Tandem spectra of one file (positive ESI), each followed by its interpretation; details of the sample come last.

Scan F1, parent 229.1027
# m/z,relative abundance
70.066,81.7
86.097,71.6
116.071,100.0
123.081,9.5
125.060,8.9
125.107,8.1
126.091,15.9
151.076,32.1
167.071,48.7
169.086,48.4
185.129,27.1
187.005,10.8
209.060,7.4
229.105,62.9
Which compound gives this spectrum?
Small ions: 70.066 C4H8N+. Eluted at 52 s.

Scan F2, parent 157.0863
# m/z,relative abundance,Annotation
55.018,5.5,C3H3O+ loss of C5H10O2
87.044,4.2,C4H7O2+ loss of C4H6O
93.070,3.1,
97.008,5.8,
97.065,100.0,C6H9O+ loss of C2H4O2
98.068,6.7,
98.097,2.2,
99.044,2.2,
106.992,10.6,
111.081,17.3,C7H11O+ loss of CH2O2
125.003,19.8,
139.075,19.9,C8H11O2+ loss of H2O
140.079,2.0,
157.086,14.7,precursor
What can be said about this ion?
Ion C8H13O3+, likely [M+H]+ of C8H12O3; structure open. Eluted at 56 s.
Ranked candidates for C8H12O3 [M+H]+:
  6-(2-oxopropyl)oxan-2-one, CC(=O)CC1CCCC(=O)O1 0.14
  5-butanoyloxolan-2-one, CCCC(=O)C1CCC(=O)O1 0.08
  3-(3-oxobutyl)oxolan-2-one, CC(=O)CCC1CCOC1=O 0.04
  something else 0.74

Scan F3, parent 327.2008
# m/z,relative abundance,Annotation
73.029,10.2,C3H5O2+
87.044,11.4,C4H7O2+
89.060,100.0,C4H9O2+
114.066,3.3,
116.071,3.4,
133.086,53.3,C6H13O3+ loss of C8H18O5
140.068,13.7,
177.113,12.5,C8H17O4+ loss of C6H14O4
201.040,3.7,
226.039,6.2,
270.028,6.5,
283.175,16.7,C12H27O7+ loss of C2H4O
293.086,8.6,
327.199,3.3,precursor
What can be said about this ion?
Tentatively heptaethylene glycol, OCCOCCOCCOCCOCCOCCOCCO (C14H30O8, [M+H]+). Likely class: Organooxygen compounds. Eluted at 50 s.
Ranked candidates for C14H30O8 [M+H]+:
  heptaethylene glycol, OCCOCCOCCOCCOCCOCCOCCO 0.57
  something else 0.43

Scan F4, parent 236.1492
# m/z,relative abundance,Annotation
85.040,26.4,
86.060,100.0,
87.044,95.0,C4H7O2+ loss of C6H15NO3
89.060,24.4,C4H9O2+ loss of C6H13NO3
97.065,13.0,C6H9O+ loss of C4H13NO4
105.034,10.7,C7H5O+ loss of C3H17NO4
131.002,16.4,
131.071,16.6,C6H11O3+ loss of C4H11NO2
149.012,39.0,
155.107,22.9,C9H15O2+ loss of CH7NO3
163.076,10.5,
177.007,47.2,
177.053,11.9,
236.150,29.8,precursor
Identity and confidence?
Ion formula probably C10H22NO5+. Eluted at 50 s.

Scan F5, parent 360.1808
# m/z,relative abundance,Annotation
72.081,7.3,
85.029,2.9,
86.097,6.7,
89.060,2.5,
105.034,42.2,C7H5O+
140.069,3.1,
143.118,3.0,
149.060,9.7,C9H9O2+
163.076,100.0,C10H11O2+ loss of C10H15NO3
164.079,7.9,
177.007,4.1,
181.050,2.4,
189.123,2.6,
260.115,2.6,
What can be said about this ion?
Tentatively Di(propylene glycol) dibenzoate, CC(COCC(C)OC(=O)c1ccccc1)OC(=O)c1ccccc1 (C20H22O5, [M+NH4]+). Likely class: Benzene and substituted derivatives. Eluted at 59 s.
Ranked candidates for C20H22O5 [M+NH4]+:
  Di(propylene glycol) dibenzoate, CC(COCC(C)OC(=O)c1ccccc1)OC(=O)c1ccccc1 0.61
  2-(2-benzoyloxypropoxy)propyl benzoate, CC(COC(=O)c1ccccc1)OCC(C)OC(=O)c1ccccc1 0.14
  2-(1-benzoyloxypropan-2-yloxy)propyl benzoate, CC(COC(=O)c1ccccc1)OC(C)COC(=O)c1ccccc1 0.06
  3-(3-benzoyloxypropoxy)propyl benzoate, O=C(OCCCOCCCOC(=O)c1ccccc1)c1ccccc1 0.04
  something else 0.15

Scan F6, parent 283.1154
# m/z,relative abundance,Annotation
73.029,8.4,C3H5O2+
87.044,8.7,C4H7O2+ loss of C8H13NaO4
89.060,87.8,C4H9O2+ loss of C8H11NaO4
107.070,2.0,
133.086,45.5,C6H13O3+ loss of C6H7NaO3
163.076,2.1,
169.035,4.8,
177.113,6.6,C8H17O4+ loss of C4H3NaO2
223.094,8.4,C10H16NaO4+ loss of C2H4O2
224.128,2.1,
239.149,29.0,
242.995,11.8,
261.006,3.2,
283.116,100.0,precursor
What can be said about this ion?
Ion formula probably C12H20NaO6+. Eluted at 56 s.

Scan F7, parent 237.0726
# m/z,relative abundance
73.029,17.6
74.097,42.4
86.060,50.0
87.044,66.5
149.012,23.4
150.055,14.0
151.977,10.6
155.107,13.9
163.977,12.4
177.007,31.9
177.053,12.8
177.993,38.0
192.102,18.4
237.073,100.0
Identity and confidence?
Ion formula probably C10H14NaO5+. This scan alone may not settle the call. Some main peaks are unassigned, so the spectrum may be mixed. Eluted at 52 s.

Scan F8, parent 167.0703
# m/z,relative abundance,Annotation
79.055,10.2,C6H7+ loss of C3H4O3
84.960,100.0,
93.070,8.2,C7H9+ loss of C2H2O3
97.065,13.3,C6H9O+ loss of C3H2O2
102.970,16.8,
105.034,22.2,C7H5O+ loss of C2H6O2
107.086,11.3,
109.065,14.5,C7H9O+ loss of C2H2O2
111.081,10.1,C7H11O+ loss of C2O2
121.065,12.1,C8H9O+ loss of CH2O2
125.060,42.0,C7H9O2+ loss of C2H2O
139.075,9.7,C8H11O2+ loss of CO
149.060,9.1,C9H9O2+ loss of H2O
167.070,35.6,precursor
What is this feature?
The ion is C9H11O3+. Eluted at 57 s.

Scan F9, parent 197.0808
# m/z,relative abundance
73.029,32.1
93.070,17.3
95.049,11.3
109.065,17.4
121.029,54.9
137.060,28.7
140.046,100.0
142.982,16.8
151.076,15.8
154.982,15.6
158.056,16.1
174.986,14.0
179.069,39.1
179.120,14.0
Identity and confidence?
The ion is C10H13O4+. This scan alone may not settle the call. Eluted at 55 s.

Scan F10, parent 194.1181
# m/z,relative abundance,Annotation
58.066,10.2,C3H8N+ loss of C8H8O2
70.066,10.6,C4H8N+ loss of C7H8O2
87.044,7.7,C4H7O2+ loss of C7H9N
89.060,100.0,
107.070,5.4,
131.002,12.0,
133.086,22.2,
135.044,32.4,C8H7O2+ loss of C3H9N
148.990,6.1,
149.012,40.2,
164.985,37.4,
167.023,9.3,
177.007,18.4,
194.118,71.8,precursor
Which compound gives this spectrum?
Ion formula probably C11H16NO2+. Eluted at 56 s.

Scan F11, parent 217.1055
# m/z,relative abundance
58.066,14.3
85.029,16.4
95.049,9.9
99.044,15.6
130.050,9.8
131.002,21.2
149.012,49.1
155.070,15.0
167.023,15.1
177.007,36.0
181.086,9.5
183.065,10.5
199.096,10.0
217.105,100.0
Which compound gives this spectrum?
Ion formula probably C9H14N4NaO+. This scan alone may not settle the call. Eluted at 46 s.

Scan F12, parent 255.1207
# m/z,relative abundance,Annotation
58.066,2.9,
80.050,2.7,
87.044,12.5,C4H7O2+ loss of C7H13NaO3
89.060,12.0,C4H9O2+ loss of C7H11NaO3
114.066,3.2,
131.070,2.3,C6H11O3+ loss of C5H9NaO2
133.086,6.5,C6H13O3+ loss of C5H7NaO2
149.060,3.1,C9H9O2+ loss of C2H11NaO3
195.099,2.7,C9H16NaO3+ loss of C2H4O2
219.122,2.1,C10H19O5+ loss of CHNa
231.054,2.0,
237.111,2.1,C11H18NaO4+ loss of H2O
239.149,8.3,
255.120,100.0,precursor
Annotation?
Ion C11H20NaO5+, likely [M+Na]+ of C11H20O5; structure open. This scan alone may not settle the call. Eluted at 55 s.

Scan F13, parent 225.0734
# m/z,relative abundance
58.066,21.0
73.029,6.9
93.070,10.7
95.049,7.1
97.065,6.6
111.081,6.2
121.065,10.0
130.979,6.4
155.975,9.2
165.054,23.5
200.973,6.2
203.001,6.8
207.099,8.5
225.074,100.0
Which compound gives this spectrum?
Ion formula probably C9H14NaO5+. This scan alone may not settle the call. Eluted at 45 s.

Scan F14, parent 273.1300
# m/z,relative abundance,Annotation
61.040,7.4,
70.066,8.6,
85.029,7.6,C4H5O2+ loss of C7H17NaO4
87.044,81.7,C4H7O2+ loss of C7H15NaO4
110.071,19.6,
113.060,14.5,C6H9O2+ loss of C5H13NaO4
127.087,41.3,
128.071,17.0,
151.076,41.3,C9H11O2+ loss of C2H11NaO4
156.077,7.0,
169.086,100.0,C9H13O3+ loss of C2H9NaO3
219.124,7.5,C10H19O5+ loss of CH3NaO
229.119,37.3,
273.130,87.0,precursor
Annotation?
Ion formula probably C11H22NaO6+. Another ion of the same compound would help confirm this. Eluted at 51 s.

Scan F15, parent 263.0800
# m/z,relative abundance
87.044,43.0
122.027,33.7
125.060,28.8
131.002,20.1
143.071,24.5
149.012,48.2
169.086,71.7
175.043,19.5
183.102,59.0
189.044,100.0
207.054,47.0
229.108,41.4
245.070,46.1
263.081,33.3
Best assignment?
Losses from the precursor: H2O to 245.070. Small ions: 87.044 C4H7O2+. Eluted at 57 s.

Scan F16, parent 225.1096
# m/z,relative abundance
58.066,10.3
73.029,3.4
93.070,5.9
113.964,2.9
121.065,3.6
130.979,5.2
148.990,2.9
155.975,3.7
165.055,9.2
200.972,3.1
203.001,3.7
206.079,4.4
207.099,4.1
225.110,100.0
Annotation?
Ion C10H18NaO4+, likely [M+Na]+ of C10H18O4; structure open. Eluted at 47 s.

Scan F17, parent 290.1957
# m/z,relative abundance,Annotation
57.070,12.2,C4H9+
71.086,21.8,C5H11+
85.029,24.3,C4H5O2+
85.065,10.6,C5H9O+
86.096,9.1,C5H12N+
109.065,9.4,C7H9O+ loss of C7H19NO4
123.044,64.1,C7H7O2+ loss of C7H21NO3
127.075,12.2,C7H11O2+ loss of C7H17NO3
139.039,100.0,C7H7O3+ loss of C7H21NO2
149.096,10.8,C10H13O+ loss of C4H15NO4
159.076,10.4,
165.055,12.7,
167.107,20.3,
257.110,12.4,
What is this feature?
Ion formula probably C14H28NO5+. This scan alone may not settle the call. Eluted at 52 s.

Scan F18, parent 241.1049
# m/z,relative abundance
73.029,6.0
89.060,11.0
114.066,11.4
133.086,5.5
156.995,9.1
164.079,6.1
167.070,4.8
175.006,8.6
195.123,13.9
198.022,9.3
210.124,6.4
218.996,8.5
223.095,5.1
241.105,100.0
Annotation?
The ion is C10H18NaO5+. This scan alone may not settle the call. Eluted at 56 s.

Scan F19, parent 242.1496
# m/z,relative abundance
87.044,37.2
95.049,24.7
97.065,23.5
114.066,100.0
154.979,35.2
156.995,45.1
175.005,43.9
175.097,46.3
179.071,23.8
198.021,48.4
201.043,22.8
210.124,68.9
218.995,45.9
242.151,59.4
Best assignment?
Losses from the precursor: CH4O to 210.124. Small ions: 87.044 C4H7O2+. Eluted at 54 s.

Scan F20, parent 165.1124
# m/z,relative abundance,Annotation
59.050,100.0,C3H7O+ loss of C4H10O3
60.053,3.6,
77.060,1.6,
87.044,1.3,
89.060,22.9,C4H9O2+ loss of C3H8O2
90.063,1.2,
103.076,49.2,C5H11O2+ (piece *CCOCCOC)
104.079,3.2,
105.033,2.0,
124.046,1.1,
124.087,1.1,
133.052,1.3,
133.086,2.6,
165.113,1.1,precursor
Best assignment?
[M+H]+ of C7H16O4, probably Triethylene glycol monomethyl ether, COCCOCCOCCO. Likely class: Organooxygen compounds. Eluted at 48 s.
Ranked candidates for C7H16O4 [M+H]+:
  Triethylene glycol monomethyl ether, COCCOCCOCCO 0.74
  something else 0.26

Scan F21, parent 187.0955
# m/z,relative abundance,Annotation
81.070,77.1,C6H9+ loss of C3H6O4
83.086,20.6,C6H11+ loss of C3H4O4
95.086,16.6,C7H11+ loss of C2H4O4
98.097,26.9,
99.081,54.2,C6H11O+ loss of C3H4O3
109.065,40.1,C7H9O+ loss of C2H6O3
123.080,34.4,C8H11O+ loss of CH2O2 + H2O
126.091,98.2,
127.075,44.1,C7H11O2+ loss of C2H4O2
141.091,100.0,C8H13O2+ loss of CH2O2
144.102,14.6,
164.985,15.9,
169.086,28.2,C9H13O3+ loss of H2O
187.094,32.2,
Best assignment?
Ion C9H15O4+, likely [M+H]+ of C9H14O4; structure open. This scan alone may not settle the call. Eluted at 55 s.

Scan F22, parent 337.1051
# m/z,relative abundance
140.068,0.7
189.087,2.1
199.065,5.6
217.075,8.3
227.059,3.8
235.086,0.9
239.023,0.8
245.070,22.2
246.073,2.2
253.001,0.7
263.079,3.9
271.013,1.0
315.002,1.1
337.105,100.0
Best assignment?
Ion formula probably C18H18NaO5+. This scan alone may not settle the call. Eluted at 59 s.

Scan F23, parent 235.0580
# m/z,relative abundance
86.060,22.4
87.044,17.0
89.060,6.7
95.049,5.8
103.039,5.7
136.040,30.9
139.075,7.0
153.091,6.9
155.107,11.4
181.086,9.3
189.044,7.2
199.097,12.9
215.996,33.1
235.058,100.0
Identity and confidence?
Ion formula probably C10H12NaO5+. Another ion of the same compound would help confirm this. Eluted at 58 s.

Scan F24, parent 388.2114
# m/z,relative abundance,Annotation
74.097,23.7,C4H12N+
86.097,9.6,C5H12N+
89.060,100.0,
133.086,52.4,
140.069,36.5,
163.076,35.9,C10H11O2+
177.112,10.4,
239.023,12.9,
257.033,22.8,
269.033,20.4,
285.029,10.5,
297.027,41.5,
313.061,10.2,
371.229,23.6,
Which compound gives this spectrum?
Ion C22H30NO5+, likely [M+H]+ of C22H29NO5; structure open. This scan alone may not settle the call. Eluted at 59 s.
Ranked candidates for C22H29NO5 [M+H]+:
  CCOC(=O)c1cc(C(C)(C)C)oc1CNC(=O)c1c(C)oc2c1CCCC2 0.32
  something else 0.68

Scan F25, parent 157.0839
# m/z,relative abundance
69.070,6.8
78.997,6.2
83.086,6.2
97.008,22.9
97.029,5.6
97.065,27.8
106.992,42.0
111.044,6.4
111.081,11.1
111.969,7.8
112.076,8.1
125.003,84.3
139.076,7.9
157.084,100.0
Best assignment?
Ion formula probably C6H14NaO3+. Eluted at 46 s.

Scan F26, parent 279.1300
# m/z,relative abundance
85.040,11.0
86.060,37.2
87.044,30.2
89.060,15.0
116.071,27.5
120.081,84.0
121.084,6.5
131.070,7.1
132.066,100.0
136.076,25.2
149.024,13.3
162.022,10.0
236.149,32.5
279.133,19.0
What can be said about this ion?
Small ions: 132.066 C5H10NO3+, 120.081 C8H10N+, 116.071 C5H10NO2+, 89.060 C4H9O2+, 87.044 C4H7O2+, 86.060 C4H8NO+, 85.040 C3H5N2O+. Ranked ion formulas (unconfirmed): C9H19N4O6+ (84% of fragment height). Eluted at 46 s.

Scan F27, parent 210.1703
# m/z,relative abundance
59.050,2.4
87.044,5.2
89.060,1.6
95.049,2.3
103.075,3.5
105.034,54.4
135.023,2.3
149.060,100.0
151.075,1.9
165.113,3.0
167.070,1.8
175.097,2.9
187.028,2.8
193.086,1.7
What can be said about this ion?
Ion formula probably C9H24NO4+. The call may need more than this one scan. Some main peaks are unassigned, so the spectrum may be mixed. Eluted at 48 s.

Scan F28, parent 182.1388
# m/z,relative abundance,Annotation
59.050,68.8,C3H7O+ loss of C4H13NO3
72.937,8.3,
89.060,30.2,C4H9O2+ loss of C3H11NO2
95.049,7.6,C6H7O+ loss of CH13NO3
99.044,7.0,C5H7O2+ loss of C2H13NO2
103.075,100.0,C5H11O2+ loss of C2H9NO2
104.079,6.2,
113.964,80.2,
123.044,7.2,
131.974,31.7,
133.086,11.9,C6H13O3+ loss of CH7NO
141.959,19.6,
159.969,22.4,
165.112,31.4,C7H17O4+ loss of NH3
Annotation?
Tentatively Triethylene glycol monomethyl ether, COCCOCCOCCO (C7H16O4, [M+NH4]+). Eluted at 48 s.
Ranked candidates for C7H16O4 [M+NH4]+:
  Triethylene glycol monomethyl ether, COCCOCCOCCO 0.65
  something else 0.35

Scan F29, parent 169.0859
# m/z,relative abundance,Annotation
81.070,60.4,C6H9+ loss of C3H4O3
95.086,55.4,C7H11+ loss of C2H2O3
109.029,41.6,C6H5O2+ loss of C3H8O
109.065,82.6,C7H9O+ loss of C2H4O2
111.044,40.1,C6H7O2+ loss of C3H6O
123.081,83.8,C8H11O+ loss of CH2O2
125.060,28.1,C7H9O2+ loss of C2H4O
127.039,50.3,C6H7O3+ loss of C3H6
137.024,97.3,
141.055,100.0,C7H9O3+ loss of C2H4
141.091,82.0,C8H13O2+ loss of CO
146.974,34.6,
151.076,39.9,C9H11O2+ loss of H2O
169.086,34.0,precursor
What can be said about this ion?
Ion C9H13O3+, likely [M+H]+ of C9H12O3; structure open. Eluted at 50 s.
Ranked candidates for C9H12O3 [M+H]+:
  Epoxyoxophorone, CC1(C)CC(=O)C2OC2(C)C1=O 0.05
  8-oxaspiro[4.5]decane-7,9-dione, O=C1CC2(CCCC2)CC(=O)O1 0.05
  something else 0.90

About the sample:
Source: Homo sapiens
Instrument: Q Exactive
Extract: ethanol-water (9:1)
Material: feces
Method: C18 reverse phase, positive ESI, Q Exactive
Time: day 9
